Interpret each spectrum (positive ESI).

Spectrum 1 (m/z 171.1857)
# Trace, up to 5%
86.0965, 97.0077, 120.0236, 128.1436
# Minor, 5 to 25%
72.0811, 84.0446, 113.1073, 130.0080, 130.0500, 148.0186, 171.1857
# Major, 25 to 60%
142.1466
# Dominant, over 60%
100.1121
C10H23N2+; most likely C10H22N2 as [M+H]+. No structure assigned. It comes off at 9.4 min.
Annotated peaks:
- 72.0811 C4H10N+ (loss of C6H13N)
- 86.0965 C5H12N+ (loss of C5H11N)
- 100.1121 C6H14N+ (loss of C4H9N)
- 113.1073 C6H13N2+ (loss of C4H10)
- 171.1857 C10H23N2+ (precursor)

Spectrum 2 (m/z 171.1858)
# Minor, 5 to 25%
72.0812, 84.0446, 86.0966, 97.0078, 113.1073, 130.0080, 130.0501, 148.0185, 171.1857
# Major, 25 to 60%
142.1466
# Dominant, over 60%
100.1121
C10H23N2+; most likely C10H22N2 as [M+H]+. No structure assigned. It comes off at 10.0 min.
Annotated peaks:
- 72.0812 C4H10N+ (loss of C6H13N)
- 86.0966 C5H12N+ (loss of C5H11N)
- 100.1121 C6H14N+ (loss of C4H9N)
- 113.1073 C6H13N2+ (loss of C4H10)
- 171.1857 C10H23N2+ (precursor)
Possible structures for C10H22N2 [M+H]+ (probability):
- N,N,N',N'-tetraethylethene-1,2-diamine, CCN(C=CN(CC)CC)CC: 0.17
- not listed: 0.83

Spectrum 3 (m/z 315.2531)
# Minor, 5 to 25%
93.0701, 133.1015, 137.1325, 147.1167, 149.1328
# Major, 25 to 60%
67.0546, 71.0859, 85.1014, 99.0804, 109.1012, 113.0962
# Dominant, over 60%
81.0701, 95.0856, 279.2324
C18H35O4+; most likely C18H34O4 as [M+H]+. No structure assigned. Class: Fatty Acyls. It comes off at 10.3 min.
Annotated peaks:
- 67.0546 C5H7+
- 71.0859 C5H11+
- 81.0701 C6H9+
- 85.1014 C6H13+
- 93.0701 C7H9+
- 95.0856 C7H11+
- 99.0804 C6H11O+
- 109.1012 C8H13+
- 113.0962 C7H13O+
- 133.1015 C10H13+
- 137.1325 C10H17+
- 147.1167 C11H15+
- 149.1328 C11H17+
- 279.2324 C18H31O2+ (loss of 2 H2O)

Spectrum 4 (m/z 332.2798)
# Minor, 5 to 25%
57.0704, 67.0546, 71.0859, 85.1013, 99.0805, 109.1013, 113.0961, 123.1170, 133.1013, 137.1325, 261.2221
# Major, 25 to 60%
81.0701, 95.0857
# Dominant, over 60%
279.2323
C18H38NO4+; most likely C18H34O4 as [M+NH4]+. No structure assigned. It comes off at 10.3 min.
Annotated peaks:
- 57.0704 C4H9+
- 67.0546 C5H7+
- 71.0859 C5H11+
- 81.0701 C6H9+
- 85.1013 C6H13+
- 95.0857 C7H11+
- 99.0805 C6H11O+
- 109.1013 C8H13+
- 113.0961 C7H13O+
- 123.1170 C9H15+
- 133.1013 C10H13+
- 137.1325 C10H17+
- 261.2221 C18H29O+ (loss of H9NO3)
- 279.2323 C18H31O2+ (loss of 2 H2O + NH3)

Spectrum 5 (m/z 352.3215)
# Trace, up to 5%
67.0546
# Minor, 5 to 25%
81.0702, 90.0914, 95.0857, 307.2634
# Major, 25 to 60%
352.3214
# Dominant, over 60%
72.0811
Tentatively 2-(dimethylamino)ethyl (9Z,12Z)-octadeca-9,12-dienoate, CCCCCC=CCC=CCCCCCCCC(=O)OCCN(C)C or a related isomer (C22H41NO2, [M+H]+). It comes off at 10.4 min.
Annotated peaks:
- 72.0811 C4H10N+
- 81.0702 C6H9+
- 90.0914 C4H12NO+
- 95.0857 C7H11+
- 307.2634 C20H35O2+ (loss of C2H7N)
- 352.3214 C22H42NO2+ (precursor)
Possible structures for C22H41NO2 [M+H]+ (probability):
- 2-(dimethylamino)ethyl (9Z,12Z)-octadeca-9,12-dienoate, CCCCCC=CCC=CCCCCCCCC(=O)OCCN(C)C: 0.56
- CCCCCC=CCC=CCCCCCCCC(=O)OC(C)N(C)C (in silico): 0.03
- not listed: 0.41

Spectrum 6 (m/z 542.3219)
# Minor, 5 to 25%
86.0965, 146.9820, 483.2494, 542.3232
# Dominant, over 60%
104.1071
C26H50NNaO7P+; most likely C26H50NO7P as [M+Na]+. No structure assigned. It comes off at 10.7 min.
Annotated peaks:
- 86.0965 C5H12N+
- 104.1071 C5H14NO+
- 146.9820 C2H5NaO4P+
- 483.2494 C23H41NaO7P+ (loss of C3H9N)
- 542.3232 C26H50NNaO7P+ (precursor)

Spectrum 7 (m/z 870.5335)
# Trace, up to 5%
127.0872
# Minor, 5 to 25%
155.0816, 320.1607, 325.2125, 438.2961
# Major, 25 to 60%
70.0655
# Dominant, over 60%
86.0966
Ion formula probably C45H72N7O10+. It comes off at 10.8 min.
Annotated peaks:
- 70.0655 C4H8N+
- 86.0966 C5H12N+
- 155.0816 C7H11N2O2+
- 320.1607 C16H22N3O4+
- 438.2961 C23H40N3O5+

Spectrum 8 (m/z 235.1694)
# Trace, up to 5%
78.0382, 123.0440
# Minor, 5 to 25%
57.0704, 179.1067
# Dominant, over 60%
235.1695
Likely 3,5-Ditert-butyl-4-hydroxybenzaldehyde, CC(C)(C)c1cc(C=O)cc(C(C)(C)C)c1O (C15H22O2, [M+H]+). It comes off at 11.0 min.
Annotated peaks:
- 57.0704 C4H9+ from *C(C)(C)C
- 123.0440 C7H7O2+
- 179.1067 C11H15O2+ from *c1cc(C=O)cc(C(C)(C)C)c1O
- 235.1695 C15H23O2+ (precursor)
Possible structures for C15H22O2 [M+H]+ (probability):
- 3,5-Ditert-butyl-4-hydroxybenzaldehyde, CC(C)(C)c1cc(C=O)cc(C(C)(C)C)c1O: 0.88
- 3,5-Di-tert-butylsalicylaldehyde, CC(C)(C)c1cc(C=O)c(O)c(C(C)(C)C)c1: 0.06
- not listed: 0.06

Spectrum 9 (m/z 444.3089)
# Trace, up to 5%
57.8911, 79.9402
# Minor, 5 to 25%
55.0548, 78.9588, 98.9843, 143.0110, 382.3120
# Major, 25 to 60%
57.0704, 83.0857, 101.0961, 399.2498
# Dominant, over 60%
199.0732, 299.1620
C20H47NO7P+; most likely C20H43O7P as [M+NH4]+. No structure assigned. It comes off at 11.1 min.
Annotated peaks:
- 55.0548 C4H7+
- 57.0704 C4H9+
- 78.9588 O3P+
- 83.0857 C6H11+
- 98.9843 H4O4P+
- 101.0961 C6H13O+
- 143.0110 C2H8O5P+
- 199.0732 C6H16O5P+
- 299.1620 C12H28O6P+
- 399.2498 C18H40O7P+ (loss of C2H7N)

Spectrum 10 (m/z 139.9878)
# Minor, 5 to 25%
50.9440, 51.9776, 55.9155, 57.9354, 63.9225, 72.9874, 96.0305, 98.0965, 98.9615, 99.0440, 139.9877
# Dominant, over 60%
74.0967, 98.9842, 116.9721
Reads as inorganic or metal-containing ion. It comes off at 11.2 min.

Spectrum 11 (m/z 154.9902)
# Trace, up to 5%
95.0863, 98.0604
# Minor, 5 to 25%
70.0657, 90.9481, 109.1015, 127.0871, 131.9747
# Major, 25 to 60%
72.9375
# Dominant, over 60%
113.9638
Reads as inorganic or metal-containing ion. It comes off at 11.3 min.

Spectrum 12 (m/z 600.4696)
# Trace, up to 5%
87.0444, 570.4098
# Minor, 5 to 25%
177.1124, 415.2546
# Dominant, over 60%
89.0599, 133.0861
[M+NH4]+ of C30H62O10; probably Polidocanol, CCCCCCCCCCCCOCCOCCOCCOCCOCCOCCOCCOCCOCCO or a near isomer. Class: Organooxygen compounds. It comes off at 11.4 min.
Annotated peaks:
- 89.0599 C4H9O2+
- 133.0861 C6H13O3+
- 177.1124 C8H17O4+
- 415.2546 C18H39O10+
Possible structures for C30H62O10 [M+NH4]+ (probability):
- Polidocanol, CCCCCCCCCCCCOCCOCCOCCOCCOCCOCCOCCOCCOCCO: 0.87
- not listed: 0.13

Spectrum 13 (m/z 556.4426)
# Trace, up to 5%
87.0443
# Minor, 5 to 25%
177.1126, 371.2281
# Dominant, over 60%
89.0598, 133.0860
[M+NH4]+ of C28H58O9; probably Octaethylene glycol monododecyl ether, CCCCCCCCCCCCOCCOCCOCCOCCOCCOCCOCCOCCO or a near isomer. It comes off at 11.4 min.
Annotated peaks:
- 87.0443 C4H7O2+
- 89.0598 C4H9O2+
- 133.0860 C6H13O3+
- 177.1126 C8H17O4+
- 371.2281 C16H35O9+
Possible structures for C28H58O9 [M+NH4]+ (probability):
- Octaethylene glycol monododecyl ether, CCCCCCCCCCCCOCCOCCOCCOCCOCCOCCOCCOCCO: 0.74
- not listed: 0.26

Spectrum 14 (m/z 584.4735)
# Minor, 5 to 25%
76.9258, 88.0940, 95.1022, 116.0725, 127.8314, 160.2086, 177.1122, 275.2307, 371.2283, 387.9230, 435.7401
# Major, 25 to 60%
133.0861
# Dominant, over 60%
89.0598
Tentatively CCCCCCCCCCCCCCOCCOCCOCCOCCOCCOCCOCCOCCO or a related isomer (C30H62O9, [M+NH4]+). Class: Organooxygen compounds. It comes off at 11.4 min.
Annotated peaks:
- 89.0598 C4H9O2+
- 133.0861 C6H13O3+
- 177.1122 C8H17O4+
- 371.2283 C16H35O9+
Possible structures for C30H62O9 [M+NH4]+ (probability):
- CCCCCCCCCCCCCCOCCOCCOCCOCCOCCOCCOCCOCCO: 0.59
- not listed: 0.41

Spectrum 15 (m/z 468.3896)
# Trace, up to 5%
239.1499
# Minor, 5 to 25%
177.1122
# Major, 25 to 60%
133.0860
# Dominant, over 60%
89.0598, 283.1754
C24H54NO7+; most likely C24H50O7 as [M+NH4]+. No structure assigned. It comes off at 11.4 min.
Annotated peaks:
- 283.1754 C12H27O7+
Possible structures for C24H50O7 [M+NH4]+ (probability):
- Hexaethylene glycol monododecyl ether, CCCCCCCCCCCCOCCOCCOCCOCCOCCOCCO: 0.15
- CCCCCCCCCCC(C)OCCOCCOCCOCCOCCOCCO (in silico): 0.05
- CCCCCCCC(CCCC)OCCOCCOCCOCCOCCOCCO: 0.04
- not listed: 0.76

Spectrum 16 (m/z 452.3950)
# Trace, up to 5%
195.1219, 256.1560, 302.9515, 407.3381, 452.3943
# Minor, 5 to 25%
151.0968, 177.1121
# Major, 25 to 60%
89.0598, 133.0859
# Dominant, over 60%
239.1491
[M+NH4]+ of C24H50O6; probably CCCCCCCCCCCCCCOCCOCCOCCOCCOCCO or a near isomer. It comes off at 11.4 min.
Annotated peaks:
- 151.0968 C6H15O4+
- 195.1219 C8H19O5+
- 239.1491 C10H23O6+
- 452.3943 C24H54NO6+ (precursor)
Possible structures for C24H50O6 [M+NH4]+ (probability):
- CCCCCCCCCCCCCCOCCOCCOCCOCCOCCO: 0.74
- not listed: 0.26

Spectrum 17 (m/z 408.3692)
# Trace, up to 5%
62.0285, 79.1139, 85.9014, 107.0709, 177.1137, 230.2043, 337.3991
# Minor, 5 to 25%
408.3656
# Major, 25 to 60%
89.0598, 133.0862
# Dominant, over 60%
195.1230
C22H50NO5+; most likely C22H46O5 as [M+NH4]+. No structure assigned. It comes off at 11.4 min.
Annotated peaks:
- 107.0709 C4H11O3+
- 195.1230 C8H19O5+
- 408.3656 C22H50NO5+ (precursor)
Possible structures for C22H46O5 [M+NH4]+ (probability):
- 2-[2-[2-(2-tetradecoxyethoxy)ethoxy]ethoxy]ethanol, CCCCCCCCCCCCCCOCCOCCOCCOCCO: 0.30
- CCCCCCCCCCCCC(C)OCCOCCOCCOCCO (in silico): 0.03
- not listed: 0.67

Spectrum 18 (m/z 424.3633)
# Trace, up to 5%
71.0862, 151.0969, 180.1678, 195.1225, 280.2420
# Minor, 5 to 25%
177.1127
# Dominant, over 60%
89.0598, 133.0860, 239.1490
[M+NH4]+ of C22H46O6; probably Laureth-5, CCCCCCCCCCCCOCCOCCOCCOCCOCCO or a near isomer. It comes off at 11.4 min.
Annotated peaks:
- 151.0969 C6H15O4+
- 195.1225 C8H19O5+
- 239.1490 C10H23O6+
Possible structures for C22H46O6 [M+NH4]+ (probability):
- Laureth-5, CCCCCCCCCCCCOCCOCCOCCOCCOCCO: 0.49
- CCCCCCCCCCC(C)OCCOCCOCCOCCOCCO: 0.17
- CCCCCCCCCC(CC)OCCOCCOCCOCCOCCO: 0.09
- CCCCCCCC(CCCC)OCCOCCOCCOCCOCCO: 0.04
- not listed: 0.21

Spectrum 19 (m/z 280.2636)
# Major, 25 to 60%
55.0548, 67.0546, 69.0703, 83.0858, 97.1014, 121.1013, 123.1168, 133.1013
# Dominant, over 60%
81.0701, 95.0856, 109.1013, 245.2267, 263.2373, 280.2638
A weak lead: FA 18:2 amide, C18H33NO, [M+H]+. It comes off at 11.6 min.
Annotated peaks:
- 55.0548 C4H7+
- 67.0546 C5H7+
- 69.0703 C5H9+
- 81.0701 C6H9+
- 83.0858 C6H11+
- 95.0856 C7H11+
- 97.1014 C7H13+
- 109.1013 C8H13+
- 121.1013 C9H13+
- 123.1168 C9H15+
- 133.1013 C10H13+
- 245.2267 C18H29+ (loss of H2O + NH3)
- 263.2373 C18H31O+ (loss of NH3)
- 280.2638 C18H34NO+ (precursor)

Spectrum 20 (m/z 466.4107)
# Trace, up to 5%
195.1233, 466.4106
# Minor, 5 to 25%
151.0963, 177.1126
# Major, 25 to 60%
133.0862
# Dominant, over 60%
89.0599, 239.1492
C25H56NO6+; most likely C25H52O6 as [M+NH4]+. No structure assigned. It comes off at 11.6 min.
Annotated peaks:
- 151.0963 C6H15O4+
- 195.1233 C8H19O5+
- 239.1492 C10H23O6+
- 466.4106 C25H56NO6+ (precursor)
Possible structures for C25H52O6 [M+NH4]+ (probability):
- CCCCCCCCCCCCCCCOCCOCCOCCOCCOCCO: 0.29
- CCCCCCCCCCCCCC(C)OCCOCCOCCOCCOCCO (in silico): 0.06
- not listed: 0.65

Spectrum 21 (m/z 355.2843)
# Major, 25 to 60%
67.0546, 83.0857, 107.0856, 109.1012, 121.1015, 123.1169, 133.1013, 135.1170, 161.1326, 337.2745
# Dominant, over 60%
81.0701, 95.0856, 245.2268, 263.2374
C21H39O4+; most likely C21H38O4 as [M+H]+. No structure assigned. It comes off at 11.6 min.
Annotated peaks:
- 67.0546 C5H7+
- 81.0701 C6H9+
- 83.0857 C6H11+
- 95.0856 C7H11+
- 107.0856 C8H11+
- 109.1012 C8H13+
- 121.1015 C9H13+
- 123.1169 C9H15+
- 133.1013 C10H13+
- 135.1170 C10H15+
- 161.1326 C12H17+
- 245.2268 C18H29+
- 263.2374 C18H31O+ (loss of C3H8O3)
- 337.2745 C21H37O3+ (loss of H2O)

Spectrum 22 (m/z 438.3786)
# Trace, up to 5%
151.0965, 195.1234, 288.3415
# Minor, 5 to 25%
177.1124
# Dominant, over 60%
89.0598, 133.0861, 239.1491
C23H52NO6+; most likely C23H48O6 as [M+NH4]+. No structure assigned. Class: Organooxygen compounds. It comes off at 11.7 min.
Annotated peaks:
- 151.0965 C6H15O4+
- 195.1234 C8H19O5+
- 239.1491 C10H23O6+
Possible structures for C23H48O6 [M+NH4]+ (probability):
- 2-[2-[2-[2-(2-tridecoxyethoxy)ethoxy]ethoxy]ethoxy]ethanol, CCCCCCCCCCCCCOCCOCCOCCOCCOCCO: 0.20
- CCCCCCCCCCCC(C)OCCOCCOCCOCCOCCO (in silico): 0.11
- not listed: 0.69

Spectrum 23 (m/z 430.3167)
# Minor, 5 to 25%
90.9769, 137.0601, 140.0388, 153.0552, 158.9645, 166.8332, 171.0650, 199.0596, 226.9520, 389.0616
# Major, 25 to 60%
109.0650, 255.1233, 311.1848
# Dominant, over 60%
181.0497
C23H44NO6+; most likely C23H40O6 as [M+NH4]+. No structure assigned. This scan alone may not settle the call. It comes off at 11.7 min.
Annotated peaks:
- 109.0650 C7H9O+
- 137.0601 C8H9O2+
- 153.0552 C8H9O3+
- 171.0650 C8H11O4+
- 181.0497 C9H9O4+
- 199.0596 C9H11O5+

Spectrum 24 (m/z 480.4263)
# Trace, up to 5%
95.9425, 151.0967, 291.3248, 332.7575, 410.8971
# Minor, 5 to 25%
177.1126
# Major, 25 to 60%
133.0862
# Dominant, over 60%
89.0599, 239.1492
Tentatively 2-[2-[2-[2-(2-hexadecoxyethoxy)ethoxy]ethoxy]ethoxy]ethanol, CCCCCCCCCCCCCCCCOCCOCCOCCOCCOCCO or a related isomer (C26H54O6, [M+NH4]+). It comes off at 11.9 min.
Annotated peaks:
- 151.0967 C6H15O4+
- 239.1492 C10H23O6+
Possible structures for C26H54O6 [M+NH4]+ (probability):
- 2-[2-[2-[2-(2-hexadecoxyethoxy)ethoxy]ethoxy]ethoxy]ethanol, CCCCCCCCCCCCCCCCOCCOCCOCCOCCOCCO: 0.55
- CCCCCCCCCCCCCCC(C)OCCOCCOCCOCCOCCO (in silico): 0.04
- not listed: 0.41

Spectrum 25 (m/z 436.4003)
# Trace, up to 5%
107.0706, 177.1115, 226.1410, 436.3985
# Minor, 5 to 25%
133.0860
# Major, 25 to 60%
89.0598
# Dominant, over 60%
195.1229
Tentatively 2-[2-[2-(2-hexadecoxyethoxy)ethoxy]ethoxy]ethanol, CCCCCCCCCCCCCCCCOCCOCCOCCOCCO or a related isomer (C24H50O5, [M+NH4]+). Class: Organooxygen compounds. It comes off at 11.9 min.
Annotated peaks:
- 195.1229 C8H19O5+
- 436.3985 C24H54NO5+ (precursor)
Possible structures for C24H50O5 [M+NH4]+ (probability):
- 2-[2-[2-(2-hexadecoxyethoxy)ethoxy]ethoxy]ethanol, CCCCCCCCCCCCCCCCOCCOCCOCCOCCO: 0.52
- not listed: 0.48

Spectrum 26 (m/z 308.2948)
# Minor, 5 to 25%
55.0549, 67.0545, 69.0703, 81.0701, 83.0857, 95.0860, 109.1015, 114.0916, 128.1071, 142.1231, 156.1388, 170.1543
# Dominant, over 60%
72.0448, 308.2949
A weak lead: FA 18:2 amide of dimethylamine, C20H37NO, [M+H]+. It comes off at 12.0 min.
Annotated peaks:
- 55.0549 C4H7+
- 67.0545 C5H7+
- 69.0703 C5H9+
- 72.0448 C3H6NO+
- 81.0701 C6H9+
- 83.0857 C6H11+
- 95.0860 C7H11+
- 109.1015 C8H13+
- 114.0916 C6H12NO+
- 128.1071 C7H14NO+
- 142.1231 C8H16NO+
- 156.1388 C9H18NO+
- 170.1543 C10H20NO+
- 308.2949 C20H38NO+ (precursor)

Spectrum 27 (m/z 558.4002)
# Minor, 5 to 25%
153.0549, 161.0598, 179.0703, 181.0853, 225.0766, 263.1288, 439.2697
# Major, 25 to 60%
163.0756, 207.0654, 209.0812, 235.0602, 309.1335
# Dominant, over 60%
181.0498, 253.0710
Tentatively tetrapentyl cyclohexane-1,2,4,5-tetracarboxylate, CCCCCOC(=O)C1CC(C(=O)OCCCCC)C(C(=O)OCCCCC)CC1C(=O)OCCCCC or a related isomer (C30H52O8, [M+NH4]+). It comes off at 12.1 min.
Annotated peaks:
- 153.0549 C8H9O3+
- 161.0598 C10H9O2+
- 163.0756 C10H11O2+
- 179.0703 C10H11O3+
- 181.0498 C9H9O4+
- 181.0853 C10H13O3+
- 207.0654 C11H11O4+
- 209.0812 C11H13O4+
- 225.0766 C11H13O5+
- 235.0602 C12H11O5+
- 253.0710 C12H13O6+
- 263.1288 C15H19O4+

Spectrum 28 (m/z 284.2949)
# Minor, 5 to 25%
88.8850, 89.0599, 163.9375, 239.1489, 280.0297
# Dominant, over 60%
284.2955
Composition C18H38NO+; not identified further. It comes off at 12.3 min.

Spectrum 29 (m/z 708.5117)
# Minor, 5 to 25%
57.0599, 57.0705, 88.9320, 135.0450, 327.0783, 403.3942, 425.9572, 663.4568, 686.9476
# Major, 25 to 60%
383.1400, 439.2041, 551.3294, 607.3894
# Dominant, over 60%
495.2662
Formula candidates: C44H71NO4P+ (score 0.14, explains 84%). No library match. It comes off at 12.7 min.

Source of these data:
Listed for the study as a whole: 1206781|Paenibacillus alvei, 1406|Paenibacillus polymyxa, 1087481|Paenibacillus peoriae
MS platform: Q Exactive
Preparation in this study: Cultures in spent coffee grounds extracted with methanol-water; reverse-phase C18 LC-MS/MS on a Q Exactive in positive ion mode.
Treatment: uninoculated control
Material: spent coffee grounds
Extract: methanol-water 1:1
Time: 6 days
Method: C18 positive mode Q Exactive
Dataset: Paenibacillus in spent coffee grounds
MassIVE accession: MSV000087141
